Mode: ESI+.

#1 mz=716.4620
86.0964;10 C5H12N+
162.9558;13 C2H5KO4P+
575.5035;6
657.3894;33 C33H63KO8P+ (C3H9N lost)
716.4623;100 precursor
ID: Probably PC 28:0, C36H72NO8P, as [M+K]+. This ion alone may not settle the call. (p = 0.89).

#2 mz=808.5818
86.0964;27 C5H12N+
93.0698;5 C7H9+
95.0856;7 C7H11+
146.9818;25 C2H5NaO4P+
603.5349;5 C39H71O4+
625.5165;33
749.5084;57 C41H75NaO8P+ (C3H9N lost)
808.5814;100 precursor
ID: Likely formula C44H84NO8P ([M+Na]+, ion C44H84NNaO8P+). (p = 0.71).

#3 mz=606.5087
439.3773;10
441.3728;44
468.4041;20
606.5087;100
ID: Best ion formula, uncertain: C37H68NO5+. This scan alone may not settle the call.

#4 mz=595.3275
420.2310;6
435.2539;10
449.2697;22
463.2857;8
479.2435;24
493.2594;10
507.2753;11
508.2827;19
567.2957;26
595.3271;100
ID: Precursor loses C2H4 to 567.2957, C5H8O4 to 463.2857, C6H10O4 to 449.2697. Formula candidates: C36H43N4O4+ (100% of fragment height). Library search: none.

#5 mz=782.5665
86.0965;6 C5H12N+
86.9519;5
146.9819;12 C2H5NaO4P+
577.5178;2
599.5019;8
723.4932;17 C39H73NaO8P+ (C3H9N lost)
782.5668;100 precursor
ID: Best ion formula, uncertain: C42H82NNaO8P+. Likely class: Glycerophospholipids. (p = 0.85).

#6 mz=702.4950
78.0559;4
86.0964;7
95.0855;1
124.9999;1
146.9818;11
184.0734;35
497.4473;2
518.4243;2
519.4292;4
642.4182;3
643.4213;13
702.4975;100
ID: Best ion formula, uncertain: C36H72NNaO8P+. What was isolated is the M+2 isotope of that ion. (p = 0.79).

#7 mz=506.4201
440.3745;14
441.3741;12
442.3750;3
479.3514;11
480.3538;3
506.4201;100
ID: Best ion formula, uncertain: C31H56NO4+. This scan alone may not settle the call.

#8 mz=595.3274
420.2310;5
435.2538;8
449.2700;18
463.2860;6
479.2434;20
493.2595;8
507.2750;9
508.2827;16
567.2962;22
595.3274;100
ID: Precursor loses C2H4 to 567.2962, C5H8O4 to 463.2860, C6H10O4 to 449.2700. Formula candidates: C36H43N4O4+ (100% of fragment height). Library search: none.

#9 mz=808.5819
86.0964;6 C5H12N+
95.0856;1 C7H11+
146.9819;13 C2H5NaO4P+
603.5345;2 C39H71O4+
625.5167;10
749.5087;19 C41H75NaO8P+ (C3H9N lost)
750.5092;1
808.5824;100 precursor
ID: Likely formula C44H84NO8P ([M+Na]+, ion C44H84NNaO8P+). (p = 0.71).

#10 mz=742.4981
81.0698;10 C6H9+
83.0856;4 C6H11+
86.0964;38 C5H12N+
95.0855;10 C7H11+
109.1010;4 C8H13+
146.9818;18 C2H5NaO4P+
559.4330;79 C33H60NaO5+
560.4360;5
683.4252;85 C35H65NaO9P+ (C3H9N lost)
684.4285;5
742.5011;100 precursor
ID: Likely formula C38H74NO9P ([M+Na]+, ion C38H74NNaO9P+). (p = 0.85).

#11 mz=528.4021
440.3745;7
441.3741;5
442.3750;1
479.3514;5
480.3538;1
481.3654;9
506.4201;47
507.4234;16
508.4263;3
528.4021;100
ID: Best ion formula, uncertain: C31H55NNaO4+. This ion alone may not settle the call.

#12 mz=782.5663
86.0964;29 C5H12N+
146.9818;27 C2H5NaO4P+
599.5001;31 C37H68NaO4+
723.4929;55 C39H73NaO8P+ (C3H9N lost)
782.5663;100 precursor
ID: Probably PC 34:1, C42H82NO8P, as [M+Na]+. (p = 0.79).

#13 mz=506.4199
82.0651;10 C5H8N+
159.1170;10 C12H15+
204.1384;32 C13H18NO+
488.4097;100 C31H54NO3+ (H2O lost)
506.4245;13 precursor
ID: Best ion formula, uncertain: C31H56NO4+. (p = 0.63).

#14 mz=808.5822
86.0964;6 C5H12N+
95.0855;2 C7H11+
146.9819;13 C2H5NaO4P+
603.5348;2 C39H71O4+
625.5164;11
749.5083;20 C41H75NaO8P+ (C3H9N lost)
750.5128;1
808.5824;100 precursor
ID: Likely formula C44H84NO8P ([M+Na]+, ion C44H84NNaO8P+). Likely class: Glycerophospholipids. (p = 0.71).

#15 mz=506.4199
82.0652;11 C5H8N+
159.1170;10 C12H15+
204.1384;33 C13H18NO+
488.4099;100 C31H54NO3+ (H2O lost)
506.4262;13 precursor
ID: Best ion formula, uncertain: C31H56NO4+. (p = 0.63).
